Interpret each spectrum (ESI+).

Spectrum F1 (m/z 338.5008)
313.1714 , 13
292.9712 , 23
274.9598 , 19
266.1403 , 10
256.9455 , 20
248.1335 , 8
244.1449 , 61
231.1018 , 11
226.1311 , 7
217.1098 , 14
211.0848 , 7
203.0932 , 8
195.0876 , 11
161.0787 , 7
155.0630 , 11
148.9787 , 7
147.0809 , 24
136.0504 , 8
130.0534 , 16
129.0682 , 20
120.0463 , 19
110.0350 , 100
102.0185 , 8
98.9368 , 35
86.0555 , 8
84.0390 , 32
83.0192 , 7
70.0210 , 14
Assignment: By mass alone: 110.0350 C4H4N3O+, 102.0185 C3H4NO3+. Retention time: 3.8 min.

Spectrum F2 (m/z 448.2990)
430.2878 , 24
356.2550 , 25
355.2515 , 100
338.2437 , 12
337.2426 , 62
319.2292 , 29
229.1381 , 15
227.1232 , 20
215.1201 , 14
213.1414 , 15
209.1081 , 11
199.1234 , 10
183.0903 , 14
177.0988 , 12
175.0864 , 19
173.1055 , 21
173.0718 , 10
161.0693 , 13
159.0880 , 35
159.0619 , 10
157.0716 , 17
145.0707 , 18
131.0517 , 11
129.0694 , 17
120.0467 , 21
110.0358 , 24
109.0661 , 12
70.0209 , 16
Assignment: Mass differences fit H2O to 430.2878. By mass alone: 129.0694 C10H9+. Retention time: 3.9 min.

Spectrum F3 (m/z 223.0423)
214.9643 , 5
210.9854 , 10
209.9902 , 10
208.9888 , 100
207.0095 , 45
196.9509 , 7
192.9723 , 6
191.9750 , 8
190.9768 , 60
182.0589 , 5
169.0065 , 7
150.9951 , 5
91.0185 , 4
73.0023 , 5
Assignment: Likely inorganic or metal-containing ion. This scan alone may not settle the call. Retention time: 4.0 min.

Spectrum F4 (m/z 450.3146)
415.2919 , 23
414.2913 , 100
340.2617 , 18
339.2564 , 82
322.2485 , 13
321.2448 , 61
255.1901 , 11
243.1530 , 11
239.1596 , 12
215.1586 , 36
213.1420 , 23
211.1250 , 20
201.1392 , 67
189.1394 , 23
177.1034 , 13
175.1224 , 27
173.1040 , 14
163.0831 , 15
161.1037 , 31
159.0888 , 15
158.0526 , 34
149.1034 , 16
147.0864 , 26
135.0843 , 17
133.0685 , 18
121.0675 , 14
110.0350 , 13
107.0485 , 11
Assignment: Mass differences fit 2 H2O to 414.2913. By mass alone: 110.0350 C4H4N3O+. Retention time: 4.2 min.

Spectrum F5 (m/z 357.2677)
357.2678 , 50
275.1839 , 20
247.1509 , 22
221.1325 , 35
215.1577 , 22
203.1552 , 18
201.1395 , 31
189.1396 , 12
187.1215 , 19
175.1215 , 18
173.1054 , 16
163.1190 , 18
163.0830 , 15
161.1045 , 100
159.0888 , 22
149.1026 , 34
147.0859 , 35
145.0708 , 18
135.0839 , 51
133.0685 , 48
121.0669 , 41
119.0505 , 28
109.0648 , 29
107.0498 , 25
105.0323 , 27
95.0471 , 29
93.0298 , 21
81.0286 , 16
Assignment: By mass alone: 109.0648 C7H9O+, 107.0498 C7H7O+. Retention time: 4.2 min.

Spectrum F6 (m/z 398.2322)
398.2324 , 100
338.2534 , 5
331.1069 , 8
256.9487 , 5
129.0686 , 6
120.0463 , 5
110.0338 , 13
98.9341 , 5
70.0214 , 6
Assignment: Ion formula probably C24H32NO4+. This scan alone may not settle the call. Retention time: 4.5 min.

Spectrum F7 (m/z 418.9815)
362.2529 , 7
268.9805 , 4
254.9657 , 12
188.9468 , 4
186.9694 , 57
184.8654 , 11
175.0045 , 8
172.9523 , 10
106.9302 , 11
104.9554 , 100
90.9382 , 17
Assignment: Likely inorganic or metal-containing ion. Retention time: 6.3 min.

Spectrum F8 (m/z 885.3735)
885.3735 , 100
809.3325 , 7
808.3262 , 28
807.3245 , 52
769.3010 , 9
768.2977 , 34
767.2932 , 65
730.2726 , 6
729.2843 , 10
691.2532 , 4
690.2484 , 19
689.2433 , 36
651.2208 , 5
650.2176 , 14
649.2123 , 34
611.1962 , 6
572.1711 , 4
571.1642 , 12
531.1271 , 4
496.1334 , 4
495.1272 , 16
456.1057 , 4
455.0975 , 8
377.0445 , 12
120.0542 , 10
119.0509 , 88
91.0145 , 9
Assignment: Ion formula probably C42H61O20+. This ion alone may not settle the call. Retention time: 6.6 min.
Annotated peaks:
- m/z 455.0975 C23H19O10+
- m/z 571.1642 C25H31O15+
- m/z 611.1962 C28H35O15+
- m/z 649.2123 C31H37O15+
- m/z 690.2484 C34H42O15+•
- m/z 729.2843 C30H49O20+ (C12H12 lost)
- m/z 768.2977 C40H48O15+•
- m/z 807.3245 C36H55O20+ (C6H6 lost)
- m/z 885.3735 C42H61O20+ (precursor)

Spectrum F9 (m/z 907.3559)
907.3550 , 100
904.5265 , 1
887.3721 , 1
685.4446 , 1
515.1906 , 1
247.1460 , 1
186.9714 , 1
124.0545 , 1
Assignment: Ion formula probably C42H60NaO20+. This scan alone may not settle the call. Retention time: 6.6 min.

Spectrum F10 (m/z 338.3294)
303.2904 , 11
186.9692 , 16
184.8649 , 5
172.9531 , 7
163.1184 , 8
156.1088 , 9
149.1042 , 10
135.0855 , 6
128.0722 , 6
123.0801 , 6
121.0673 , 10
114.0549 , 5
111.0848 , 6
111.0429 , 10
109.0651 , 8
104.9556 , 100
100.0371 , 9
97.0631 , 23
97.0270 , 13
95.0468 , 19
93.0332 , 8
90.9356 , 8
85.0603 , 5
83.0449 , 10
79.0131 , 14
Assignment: Mass differences fit H2O + NH3 to 303.2904. By mass alone: 114.0549 C5H8NO2+, 109.0651 C7H9O+. Retention time: 6.7 min.

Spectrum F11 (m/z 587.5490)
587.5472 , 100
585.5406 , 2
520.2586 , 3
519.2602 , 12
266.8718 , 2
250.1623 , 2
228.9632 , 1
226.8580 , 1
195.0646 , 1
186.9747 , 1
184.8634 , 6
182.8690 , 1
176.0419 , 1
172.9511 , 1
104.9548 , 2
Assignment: Likely inorganic or metal-containing ion. This scan alone may not settle the call. Retention time: 6.9 min.

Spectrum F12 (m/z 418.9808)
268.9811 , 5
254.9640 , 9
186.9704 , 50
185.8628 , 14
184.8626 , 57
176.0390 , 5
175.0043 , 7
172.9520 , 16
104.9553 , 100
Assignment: Likely inorganic or metal-containing ion. Retention time: 7.3 min.

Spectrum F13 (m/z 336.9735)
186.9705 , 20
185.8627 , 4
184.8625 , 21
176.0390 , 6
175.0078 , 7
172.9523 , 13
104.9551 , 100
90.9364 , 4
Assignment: Likely inorganic or metal-containing ion. Retention time: 7.6 min.

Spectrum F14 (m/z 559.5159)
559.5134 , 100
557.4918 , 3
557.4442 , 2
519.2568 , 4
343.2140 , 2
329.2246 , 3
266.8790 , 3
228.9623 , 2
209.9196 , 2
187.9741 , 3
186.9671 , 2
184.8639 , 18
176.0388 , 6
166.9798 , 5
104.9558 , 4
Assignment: Likely inorganic or metal-containing ion. Retention time: 7.6 min.

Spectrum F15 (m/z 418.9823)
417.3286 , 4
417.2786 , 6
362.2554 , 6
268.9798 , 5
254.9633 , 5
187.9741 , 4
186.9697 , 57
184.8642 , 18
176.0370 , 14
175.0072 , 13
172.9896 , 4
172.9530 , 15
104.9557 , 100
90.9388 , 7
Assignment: Likely inorganic or metal-containing ion. Retention time: 7.9 min.

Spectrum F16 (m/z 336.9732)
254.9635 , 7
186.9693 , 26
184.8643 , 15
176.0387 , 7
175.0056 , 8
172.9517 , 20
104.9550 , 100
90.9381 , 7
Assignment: Likely inorganic or metal-containing ion. Retention time: 8.1 min.

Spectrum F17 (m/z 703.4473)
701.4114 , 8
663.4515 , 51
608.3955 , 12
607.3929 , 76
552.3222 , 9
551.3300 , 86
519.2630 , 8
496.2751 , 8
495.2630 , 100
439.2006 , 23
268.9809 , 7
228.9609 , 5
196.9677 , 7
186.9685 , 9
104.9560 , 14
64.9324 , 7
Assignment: Ion formula probably C42H65NaO5P+. Retention time: 8.5 min.
Annotated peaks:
- m/z 439.2006 C24H33NaO4P+
- m/z 495.2630 C28H41NaO4P+
- m/z 519.2630 C30H41NaO4P+ (C12H24O lost)
- m/z 551.3300 C34H48O4P+ (C8H17NaO lost)
- m/z 607.3929 C38H56O4P+ (C4H9NaO lost)

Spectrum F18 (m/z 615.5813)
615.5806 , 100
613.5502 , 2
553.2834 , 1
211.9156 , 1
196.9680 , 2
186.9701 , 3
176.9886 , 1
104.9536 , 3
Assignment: Likely inorganic or metal-containing ion. Retention time: 8.8 min.

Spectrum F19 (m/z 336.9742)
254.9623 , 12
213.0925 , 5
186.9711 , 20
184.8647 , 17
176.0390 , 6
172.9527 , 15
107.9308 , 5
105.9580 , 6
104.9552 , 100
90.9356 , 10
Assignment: Likely inorganic or metal-containing ion. Retention time: 9.1 min.

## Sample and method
Organism: Paenibacillus
MS platform: impact HD
Material: bacterial culture extract
Medium: BHI
Time: 96 h
Title: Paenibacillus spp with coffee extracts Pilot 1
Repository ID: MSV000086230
